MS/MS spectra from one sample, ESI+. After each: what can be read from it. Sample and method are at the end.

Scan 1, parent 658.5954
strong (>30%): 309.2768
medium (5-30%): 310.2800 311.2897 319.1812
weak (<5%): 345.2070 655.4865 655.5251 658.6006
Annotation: Ion formula probably C39H80NO6+. Retention time: 11.4 min.
Ranked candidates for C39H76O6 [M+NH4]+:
- CCCCCCCCC=CCCCCCCCC(=O)OCCOCCOCCOCCOCCCCCCCCCCCCC (in silico), p=0.15
- not listed, p=0.85

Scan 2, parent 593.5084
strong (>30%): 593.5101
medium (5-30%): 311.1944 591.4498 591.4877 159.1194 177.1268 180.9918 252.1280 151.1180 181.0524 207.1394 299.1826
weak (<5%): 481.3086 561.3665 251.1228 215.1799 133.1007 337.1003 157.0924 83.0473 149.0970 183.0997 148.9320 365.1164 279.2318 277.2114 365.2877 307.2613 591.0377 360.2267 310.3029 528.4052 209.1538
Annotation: Ion formula probably C35H70NaO5+. This ion alone may not settle the call. Retention time: 11.4 min.

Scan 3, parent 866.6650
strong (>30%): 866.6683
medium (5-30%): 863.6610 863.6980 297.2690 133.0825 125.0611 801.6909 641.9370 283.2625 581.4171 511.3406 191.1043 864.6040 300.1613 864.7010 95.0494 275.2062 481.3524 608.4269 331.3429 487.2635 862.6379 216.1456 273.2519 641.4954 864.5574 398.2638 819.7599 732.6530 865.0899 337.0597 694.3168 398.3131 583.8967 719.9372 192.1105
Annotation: The ion is C48H93NNaO10+. This ion alone may not settle the call. Retention time: 11.4 min.

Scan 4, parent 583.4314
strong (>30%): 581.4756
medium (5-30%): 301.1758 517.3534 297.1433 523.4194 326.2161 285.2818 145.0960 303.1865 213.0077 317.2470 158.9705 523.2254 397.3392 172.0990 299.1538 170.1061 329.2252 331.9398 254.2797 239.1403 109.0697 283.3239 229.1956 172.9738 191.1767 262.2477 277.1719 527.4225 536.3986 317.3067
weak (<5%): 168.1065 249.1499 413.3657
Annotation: Ion formula probably C35H60NaO5+. This ion alone may not settle the call. Some main peaks are unassigned, so the spectrum may be mixed. Retention time: 11.4 min.

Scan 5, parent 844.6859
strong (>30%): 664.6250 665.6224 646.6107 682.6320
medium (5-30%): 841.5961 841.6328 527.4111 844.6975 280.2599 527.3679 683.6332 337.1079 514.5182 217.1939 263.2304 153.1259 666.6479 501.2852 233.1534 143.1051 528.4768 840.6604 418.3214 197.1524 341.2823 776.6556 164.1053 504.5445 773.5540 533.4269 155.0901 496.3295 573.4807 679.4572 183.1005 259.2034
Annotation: C48H94NO10+; most likely C48H93NO10 as [M+H]+. No structure assigned. Likely class: Sphingolipids. Retention time: 11.4 min.

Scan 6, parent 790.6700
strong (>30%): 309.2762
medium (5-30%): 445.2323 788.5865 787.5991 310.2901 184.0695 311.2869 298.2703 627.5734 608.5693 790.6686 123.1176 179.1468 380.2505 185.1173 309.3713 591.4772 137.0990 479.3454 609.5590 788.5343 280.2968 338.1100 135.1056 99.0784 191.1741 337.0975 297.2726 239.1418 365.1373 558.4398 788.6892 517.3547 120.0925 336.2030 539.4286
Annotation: Ion formula probably C45H92NO9+. A better scan would help confirm this. Retention time: 11.4 min.

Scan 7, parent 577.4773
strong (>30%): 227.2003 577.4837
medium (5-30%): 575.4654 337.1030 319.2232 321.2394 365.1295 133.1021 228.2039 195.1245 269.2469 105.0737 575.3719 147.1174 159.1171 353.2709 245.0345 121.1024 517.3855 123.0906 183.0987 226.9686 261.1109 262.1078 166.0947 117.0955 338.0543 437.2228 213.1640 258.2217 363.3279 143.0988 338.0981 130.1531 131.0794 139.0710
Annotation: Small ions: 159.1171 C12H15+, 123.0906 C7H11N2+. Retention time: 11.5 min.

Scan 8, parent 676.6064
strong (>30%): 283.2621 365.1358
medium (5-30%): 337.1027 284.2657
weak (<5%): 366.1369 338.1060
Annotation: [M+NH4]+ of C39H78O7; probably CCCCCCCCCCCCCCCC(=O)OCCOCCOCCOCCOCCOCCCCCCCCCCCCC or a near isomer. Retention time: 11.5 min.
Ranked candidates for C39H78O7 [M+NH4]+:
- CCCCCCCCCCCCCCCC(=O)OCCOCCOCCOCCOCCOCCCCCCCCCCCCC, p=0.73
- not listed, p=0.27

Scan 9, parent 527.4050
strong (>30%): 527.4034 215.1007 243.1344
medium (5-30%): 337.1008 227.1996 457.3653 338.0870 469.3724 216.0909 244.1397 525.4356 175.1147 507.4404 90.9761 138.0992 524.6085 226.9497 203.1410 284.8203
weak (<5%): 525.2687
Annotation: Ion formula probably C29H55N2O6+. A better scan would help confirm this. Retention time: 11.5 min.

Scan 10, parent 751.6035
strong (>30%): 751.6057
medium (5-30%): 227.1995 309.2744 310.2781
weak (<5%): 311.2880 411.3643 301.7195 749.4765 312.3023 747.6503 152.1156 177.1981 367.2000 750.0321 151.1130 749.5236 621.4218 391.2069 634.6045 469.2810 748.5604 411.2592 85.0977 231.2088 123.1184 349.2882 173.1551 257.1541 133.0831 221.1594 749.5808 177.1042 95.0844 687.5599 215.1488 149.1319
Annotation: Small ions: 149.1319 C11H17+, 95.0844 C7H11+. Retention time: 11.5 min.

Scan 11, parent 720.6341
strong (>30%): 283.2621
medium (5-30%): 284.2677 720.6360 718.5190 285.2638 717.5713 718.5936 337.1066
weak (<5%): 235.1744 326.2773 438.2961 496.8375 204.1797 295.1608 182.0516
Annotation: [M+NH4]+ of C41H82O8; a weak lead is CCCCCCCCCCCCCCCC(=O)OCCOCCOCCOCCOCCOCCOCCCCCCCCCCCCC or something close to it. A better scan would help confirm this. Retention time: 11.5 min.
Ranked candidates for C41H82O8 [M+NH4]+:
- CCCCCCCCCCCCCCCC(=O)OCCOCCOCCOCCOCCOCCOCCCCCCCCCCCCC, p=0.58
- not listed, p=0.42

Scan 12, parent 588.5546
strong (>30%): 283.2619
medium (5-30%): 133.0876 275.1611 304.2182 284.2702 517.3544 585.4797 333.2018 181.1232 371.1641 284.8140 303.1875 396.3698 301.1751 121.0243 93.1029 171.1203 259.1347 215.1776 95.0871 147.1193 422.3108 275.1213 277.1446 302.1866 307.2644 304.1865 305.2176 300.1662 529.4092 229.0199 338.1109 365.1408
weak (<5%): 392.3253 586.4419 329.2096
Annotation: Ion formula probably C35H74NO5+. Retention time: 11.5 min.
Ranked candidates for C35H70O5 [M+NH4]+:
- 2-[2-(2-tridecoxyethoxy)ethoxy]ethyl hexadecanoate, CCCCCCCCCCCCCCCC(=O)OCCOCCOCCOCCCCCCCCCCCCC, p=0.10
- icosan-9-yl 4-(2,3-dihydroxypropoxy)dodecanoate, CCCCCCCCCCCC(CCCCCCCC)OC(=O)CCC(CCCCCCCC)OCC(O)CO, p=0.03
- not listed, p=0.87

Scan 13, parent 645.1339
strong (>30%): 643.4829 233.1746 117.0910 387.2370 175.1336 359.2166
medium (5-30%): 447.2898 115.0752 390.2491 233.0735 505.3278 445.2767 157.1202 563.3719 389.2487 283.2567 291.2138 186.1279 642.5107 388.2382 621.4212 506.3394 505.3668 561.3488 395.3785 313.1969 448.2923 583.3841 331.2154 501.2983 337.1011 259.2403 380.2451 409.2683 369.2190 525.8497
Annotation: Small ions: 117.0910 C6H13O2+, 115.0752 C6H11O2+. Retention time: 11.5 min.

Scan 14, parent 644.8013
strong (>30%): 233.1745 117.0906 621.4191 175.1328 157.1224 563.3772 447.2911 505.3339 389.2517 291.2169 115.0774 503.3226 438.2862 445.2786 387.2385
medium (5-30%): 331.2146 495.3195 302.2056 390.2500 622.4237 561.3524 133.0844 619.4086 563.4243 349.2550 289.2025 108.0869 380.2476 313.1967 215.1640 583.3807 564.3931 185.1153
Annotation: Small ions: 157.1224 C9H17O2+, 117.0906 C6H13O2+. Retention time: 11.6 min.

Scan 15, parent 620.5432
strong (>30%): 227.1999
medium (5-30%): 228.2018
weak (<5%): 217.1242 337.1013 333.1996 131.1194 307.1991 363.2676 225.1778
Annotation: [M+NH4]+ of C35H70O7; a weak lead is CCCCCCCCCCCCCOCCOCCOCCOCCOCCOC(=O)CCCCCCCCCCC or something close to it. A better scan would help confirm this. Retention time: 11.6 min.
Ranked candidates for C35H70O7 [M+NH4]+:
- CCCCCCCCCCCCCOCCOCCOCCOCCOCCOC(=O)CCCCCCCCCCC, p=0.54
- not listed, p=0.46

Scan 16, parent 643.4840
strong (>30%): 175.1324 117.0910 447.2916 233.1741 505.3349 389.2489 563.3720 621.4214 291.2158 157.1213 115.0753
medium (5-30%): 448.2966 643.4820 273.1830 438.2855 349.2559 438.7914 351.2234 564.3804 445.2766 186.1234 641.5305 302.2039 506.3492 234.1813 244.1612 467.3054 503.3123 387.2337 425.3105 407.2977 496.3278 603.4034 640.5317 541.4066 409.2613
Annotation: Small ions: 117.0910 C6H13O2+, 115.0753 C6H11O2+. Retention time: 11.7 min.

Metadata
Source: Homo sapiens
Mass spectrometer: maXis
Study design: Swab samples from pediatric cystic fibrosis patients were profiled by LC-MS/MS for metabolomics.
Clinical group: pediatric cystic fibrosis
Method: maXis LC-MS/MS
Dataset: Pediatric CF samples
Keywords: Cystic fibrosis, pediatric
